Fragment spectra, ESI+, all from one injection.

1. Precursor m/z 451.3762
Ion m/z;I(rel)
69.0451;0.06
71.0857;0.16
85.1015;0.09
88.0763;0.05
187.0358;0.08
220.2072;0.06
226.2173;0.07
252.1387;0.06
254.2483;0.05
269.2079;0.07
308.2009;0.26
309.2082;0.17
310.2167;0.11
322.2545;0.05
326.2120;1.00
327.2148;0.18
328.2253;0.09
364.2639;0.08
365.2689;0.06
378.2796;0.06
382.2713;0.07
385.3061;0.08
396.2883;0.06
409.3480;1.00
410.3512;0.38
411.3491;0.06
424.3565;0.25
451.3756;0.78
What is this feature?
Low-mass fragments fit 88.0763 C4H10NO+, 85.1015 C6H13+, 71.0857 C5H11+, 69.0451 C3H5N2+. Formula: undetermined. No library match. Eluted at 2386 s.

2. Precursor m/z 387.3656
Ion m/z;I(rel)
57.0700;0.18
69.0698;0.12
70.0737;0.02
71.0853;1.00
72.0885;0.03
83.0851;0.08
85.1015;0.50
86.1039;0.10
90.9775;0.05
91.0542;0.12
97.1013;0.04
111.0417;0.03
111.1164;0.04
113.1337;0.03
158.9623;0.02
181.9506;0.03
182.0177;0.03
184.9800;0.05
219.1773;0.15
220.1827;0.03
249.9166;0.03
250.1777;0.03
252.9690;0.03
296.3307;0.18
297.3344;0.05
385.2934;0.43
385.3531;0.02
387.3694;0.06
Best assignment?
Likely formula C24H50OS ([M+H]+, ion C24H51OS+). Eluted at 2387 s.
Peak formulas, by exact mass: 387.3694: C24H51OS+ (precursor); 219.1773: C12H27OS+; 85.1015: C6H13+; 83.0851: C6H11+; 71.0853: C5H11+; 69.0698: C5H9+; 57.0700: C4H9+
Candidates for C24H50OS [M+H]+, with the chance of each: 1-dodecylsulfinyldodecane, CCCCCCCCCCCCS(=O)CCCCCCCCCCCC, p=29%; 5-dodecan-5-ylsulfinyldodecane, CCCCCCCC(CCCC)S(=O)C(CCCC)CCCCCCC, p=6%; something else, p=65%

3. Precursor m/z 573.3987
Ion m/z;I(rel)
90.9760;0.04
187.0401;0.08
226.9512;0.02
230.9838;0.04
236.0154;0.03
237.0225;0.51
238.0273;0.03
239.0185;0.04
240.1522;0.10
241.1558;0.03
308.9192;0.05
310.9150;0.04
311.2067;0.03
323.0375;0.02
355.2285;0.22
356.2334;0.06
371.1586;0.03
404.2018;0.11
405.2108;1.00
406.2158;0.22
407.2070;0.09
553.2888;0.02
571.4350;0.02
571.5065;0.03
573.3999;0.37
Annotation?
Ion formula probably C30H62NaO4S2+. Eluted at 2387 s.
Peak formulas, by exact mass: 573.3999: C30H62NaO4S2+ (precursor); 405.2108: C18H38NaO4S2+; 355.2285: C18H36NaO3S+

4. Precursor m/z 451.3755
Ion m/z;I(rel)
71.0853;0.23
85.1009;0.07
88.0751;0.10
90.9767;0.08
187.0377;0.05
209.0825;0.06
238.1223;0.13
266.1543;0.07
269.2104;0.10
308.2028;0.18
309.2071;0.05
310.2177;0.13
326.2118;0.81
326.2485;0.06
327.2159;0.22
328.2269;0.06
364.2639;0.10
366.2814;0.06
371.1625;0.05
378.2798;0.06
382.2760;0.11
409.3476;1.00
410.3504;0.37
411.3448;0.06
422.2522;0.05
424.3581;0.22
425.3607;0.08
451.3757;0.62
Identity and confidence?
Low-mass fragments fit 88.0751 C4H10NO+, 85.1009 C6H13+, 71.0853 C5H11+. Formula: undetermined. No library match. Eluted at 2387 s.

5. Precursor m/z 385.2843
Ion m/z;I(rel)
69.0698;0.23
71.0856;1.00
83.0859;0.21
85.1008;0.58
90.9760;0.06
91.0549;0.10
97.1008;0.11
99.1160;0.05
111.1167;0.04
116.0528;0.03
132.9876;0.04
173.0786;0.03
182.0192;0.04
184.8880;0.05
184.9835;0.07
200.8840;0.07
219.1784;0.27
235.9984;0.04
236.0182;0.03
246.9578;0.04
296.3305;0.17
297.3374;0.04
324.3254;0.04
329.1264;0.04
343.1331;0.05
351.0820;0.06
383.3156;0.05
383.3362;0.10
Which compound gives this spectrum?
Low-mass fragments fit 97.1008 C7H13+, 91.0549 C7H7+, 85.1008 C6H13+, 83.0859 C6H11+, 71.0856 C5H11+, 69.0698 C5H9+. Formula: undetermined. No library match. Eluted at 2388 s.

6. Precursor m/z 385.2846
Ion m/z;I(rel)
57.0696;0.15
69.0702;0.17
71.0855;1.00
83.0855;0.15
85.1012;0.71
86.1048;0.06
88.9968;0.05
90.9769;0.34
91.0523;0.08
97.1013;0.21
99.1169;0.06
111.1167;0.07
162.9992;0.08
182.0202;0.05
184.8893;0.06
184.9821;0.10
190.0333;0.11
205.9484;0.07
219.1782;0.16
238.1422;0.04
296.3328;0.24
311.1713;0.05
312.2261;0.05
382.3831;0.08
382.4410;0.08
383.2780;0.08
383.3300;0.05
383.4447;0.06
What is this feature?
Low-mass fragments fit 111.1167 C8H15+, 99.1169 C7H15+, 97.1013 C7H13+, 85.1012 C6H13+, 83.0855 C6H11+, 71.0855 C5H11+, 69.0702 C5H9+, 57.0696 C4H9+. Formula: undetermined. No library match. Eluted at 2390 s.

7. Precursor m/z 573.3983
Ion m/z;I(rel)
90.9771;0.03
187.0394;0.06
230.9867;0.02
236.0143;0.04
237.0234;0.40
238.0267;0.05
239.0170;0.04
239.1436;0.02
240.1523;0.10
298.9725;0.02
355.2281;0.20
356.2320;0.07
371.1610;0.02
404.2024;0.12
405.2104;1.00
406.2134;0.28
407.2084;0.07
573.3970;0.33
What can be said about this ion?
Ion formula probably C30H62NaO4S2+. Eluted at 2390 s.
Peak formulas, by exact mass: 573.3970: C30H62NaO4S2+ (precursor); 405.2104: C18H38NaO4S2+; 355.2281: C18H36NaO3S+; 237.0234: C6H14NaO4S2+

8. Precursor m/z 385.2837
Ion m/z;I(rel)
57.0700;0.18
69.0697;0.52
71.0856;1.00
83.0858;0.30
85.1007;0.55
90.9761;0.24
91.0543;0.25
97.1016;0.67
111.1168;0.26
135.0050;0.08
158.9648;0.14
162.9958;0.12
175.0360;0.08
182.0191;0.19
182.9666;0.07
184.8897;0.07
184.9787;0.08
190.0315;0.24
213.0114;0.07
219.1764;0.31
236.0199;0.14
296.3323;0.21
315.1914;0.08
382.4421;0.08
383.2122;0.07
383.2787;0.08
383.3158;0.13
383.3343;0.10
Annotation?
Low-mass fragments fit 111.1168 C8H15+, 97.1016 C7H13+, 91.0543 C7H7+, 85.1007 C6H13+, 83.0858 C6H11+, 71.0856 C5H11+, 69.0697 C5H9+, 57.0700 C4H9+. Commonly read as 91.0543 (benzyl or tropylium), though other structures fit. Ranked ion formulas (unconfirmed): C24H37N2O2+ (score 0.29, explains 52%). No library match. Eluted at 2391 s.

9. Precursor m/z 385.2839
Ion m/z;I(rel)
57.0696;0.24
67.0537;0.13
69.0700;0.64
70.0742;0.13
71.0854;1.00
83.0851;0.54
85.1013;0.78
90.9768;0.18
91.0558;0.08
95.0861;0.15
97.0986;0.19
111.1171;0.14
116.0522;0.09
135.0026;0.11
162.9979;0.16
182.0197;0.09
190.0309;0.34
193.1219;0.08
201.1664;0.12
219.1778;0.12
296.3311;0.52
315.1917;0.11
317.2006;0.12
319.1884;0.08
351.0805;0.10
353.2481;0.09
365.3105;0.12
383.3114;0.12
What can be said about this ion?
Low-mass fragments fit 111.1171 C8H15+, 95.0861 C7H11+, 85.1013 C6H13+, 83.0851 C6H11+, 71.0854 C5H11+, 69.0700 C5H9+, 67.0537 C5H7+, 57.0696 C4H9+. Ranked ion formulas (unconfirmed): C24H37N2O2+ (score 0.39, explains 50%). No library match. Eluted at 2393 s.

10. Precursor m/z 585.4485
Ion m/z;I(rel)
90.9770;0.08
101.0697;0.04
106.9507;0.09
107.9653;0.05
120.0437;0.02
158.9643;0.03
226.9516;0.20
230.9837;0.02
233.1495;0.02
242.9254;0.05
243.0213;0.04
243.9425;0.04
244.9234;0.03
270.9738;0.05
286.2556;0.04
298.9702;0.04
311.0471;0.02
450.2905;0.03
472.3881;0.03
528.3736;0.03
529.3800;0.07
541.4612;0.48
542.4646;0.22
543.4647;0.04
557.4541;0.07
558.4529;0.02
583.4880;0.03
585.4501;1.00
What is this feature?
Losses from the precursor: CO to 557.4541, CO2 to 541.4612. Formula: undetermined. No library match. Eluted at 2393 s.

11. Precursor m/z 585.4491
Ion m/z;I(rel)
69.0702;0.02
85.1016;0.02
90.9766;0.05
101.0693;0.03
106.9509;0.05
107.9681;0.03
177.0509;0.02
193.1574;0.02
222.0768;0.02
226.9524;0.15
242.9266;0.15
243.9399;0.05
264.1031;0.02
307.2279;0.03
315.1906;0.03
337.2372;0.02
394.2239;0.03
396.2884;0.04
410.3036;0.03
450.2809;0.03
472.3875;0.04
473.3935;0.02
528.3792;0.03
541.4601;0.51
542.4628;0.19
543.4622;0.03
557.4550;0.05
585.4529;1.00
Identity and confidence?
Losses from the precursor: CO to 557.4550, CO2 to 541.4601. Formula: undetermined. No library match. Eluted at 2398 s.

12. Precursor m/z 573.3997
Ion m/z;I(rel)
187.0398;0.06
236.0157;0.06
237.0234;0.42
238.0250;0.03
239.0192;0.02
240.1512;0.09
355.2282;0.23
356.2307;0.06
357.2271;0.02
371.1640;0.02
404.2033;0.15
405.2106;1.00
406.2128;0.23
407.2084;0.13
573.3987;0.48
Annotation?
Ion formula probably C30H62NaO4S2+. Eluted at 2398 s.
Peak formulas, by exact mass: 573.3987: C30H62NaO4S2+ (precursor); 405.2106: C18H38NaO4S2+; 355.2282: C18H36NaO3S+; 237.0234: C6H14NaO4S2+

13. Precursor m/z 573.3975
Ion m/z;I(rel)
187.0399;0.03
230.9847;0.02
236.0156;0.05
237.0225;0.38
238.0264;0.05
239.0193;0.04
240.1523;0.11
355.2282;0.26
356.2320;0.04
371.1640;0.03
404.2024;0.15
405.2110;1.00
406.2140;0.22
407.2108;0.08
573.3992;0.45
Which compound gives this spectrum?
Ion formula probably C30H62NaO4S2+. Eluted at 2399 s.
Peak formulas, by exact mass: 573.3992: C30H62NaO4S2+ (precursor); 405.2110: C18H38NaO4S2+; 355.2282: C18H36NaO3S+

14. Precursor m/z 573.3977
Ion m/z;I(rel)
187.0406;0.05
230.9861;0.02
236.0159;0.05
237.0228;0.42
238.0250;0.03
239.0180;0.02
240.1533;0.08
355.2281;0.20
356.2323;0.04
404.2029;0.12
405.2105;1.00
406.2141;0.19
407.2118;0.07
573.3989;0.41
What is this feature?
Ion formula probably C30H62NaO4S2+. Eluted at 2401 s.
Peak formulas, by exact mass: 573.3989: C30H62NaO4S2+ (precursor); 405.2105: C18H38NaO4S2+; 355.2281: C18H36NaO3S+; 187.0406: C6H12NaO3S+

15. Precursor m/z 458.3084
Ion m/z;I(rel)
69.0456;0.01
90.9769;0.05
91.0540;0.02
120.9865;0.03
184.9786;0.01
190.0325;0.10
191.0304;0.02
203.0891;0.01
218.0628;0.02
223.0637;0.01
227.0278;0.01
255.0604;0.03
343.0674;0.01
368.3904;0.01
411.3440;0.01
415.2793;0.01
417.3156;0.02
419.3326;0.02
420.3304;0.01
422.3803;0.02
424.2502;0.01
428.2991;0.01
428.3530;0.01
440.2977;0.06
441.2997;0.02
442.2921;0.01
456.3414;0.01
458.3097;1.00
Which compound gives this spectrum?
Losses from the precursor: H2O to 440.2977. Low-mass fragments fit 91.0540 C7H7+. Commonly read as 91.0540 (benzyl or tropylium), though other structures fit. Formula: undetermined. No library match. Eluted at 2401 s.

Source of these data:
Species: Pseudomonas aeruginosa
Instrument: maXis
Preparation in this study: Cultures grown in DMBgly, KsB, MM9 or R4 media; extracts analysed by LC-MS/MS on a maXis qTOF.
Medium: DMBgly
Strain: TUEPA
Dataset: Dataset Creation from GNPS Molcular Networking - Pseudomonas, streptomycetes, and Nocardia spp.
Tags: paired omics, Pseudomonas, Nocardia, Streptomycetes
Repository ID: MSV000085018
